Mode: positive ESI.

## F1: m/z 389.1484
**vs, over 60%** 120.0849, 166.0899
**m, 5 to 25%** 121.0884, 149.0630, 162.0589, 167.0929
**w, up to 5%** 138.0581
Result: Formula candidates: C19H25N4OS2+, score 0.11. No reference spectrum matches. RT = 43 s

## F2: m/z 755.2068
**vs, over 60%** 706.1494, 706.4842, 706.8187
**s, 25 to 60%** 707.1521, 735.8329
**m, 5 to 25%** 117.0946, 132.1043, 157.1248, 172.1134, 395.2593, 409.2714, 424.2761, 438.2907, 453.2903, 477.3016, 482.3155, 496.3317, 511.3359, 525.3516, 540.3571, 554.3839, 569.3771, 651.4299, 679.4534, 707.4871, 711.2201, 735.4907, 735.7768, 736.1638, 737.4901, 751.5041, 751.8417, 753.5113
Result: Precursor loses CO2 to 711.2201. No confident formula. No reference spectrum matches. RT = 693 s

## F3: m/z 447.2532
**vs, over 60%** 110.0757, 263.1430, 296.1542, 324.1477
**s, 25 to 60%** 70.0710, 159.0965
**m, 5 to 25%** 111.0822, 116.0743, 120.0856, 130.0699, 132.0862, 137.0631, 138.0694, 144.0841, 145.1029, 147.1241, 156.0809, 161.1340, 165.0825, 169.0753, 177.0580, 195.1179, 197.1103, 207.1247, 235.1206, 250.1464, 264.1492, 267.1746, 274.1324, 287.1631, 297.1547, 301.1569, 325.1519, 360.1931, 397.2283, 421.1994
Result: No confident formula. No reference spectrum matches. RT = 259 s

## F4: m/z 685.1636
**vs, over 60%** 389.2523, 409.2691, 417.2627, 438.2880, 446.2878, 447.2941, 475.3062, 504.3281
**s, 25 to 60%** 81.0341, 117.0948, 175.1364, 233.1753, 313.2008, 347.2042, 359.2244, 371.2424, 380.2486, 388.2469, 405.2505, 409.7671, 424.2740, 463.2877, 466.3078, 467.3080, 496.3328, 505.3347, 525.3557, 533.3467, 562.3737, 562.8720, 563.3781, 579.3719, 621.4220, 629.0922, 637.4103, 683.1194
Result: No confident formula. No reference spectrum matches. RT = 634 s

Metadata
Source: Mus musculus
Acquired on: impact
This injection: material: feces; infection phase: post; health: healthy; extract: 50% methanol; treatment: uninfected control; method: LC-MS C18 positive ESI, maXis Impact; time: day 28 post-infection; latitude and longitude as deposited: 32.84 N, 117.26 W
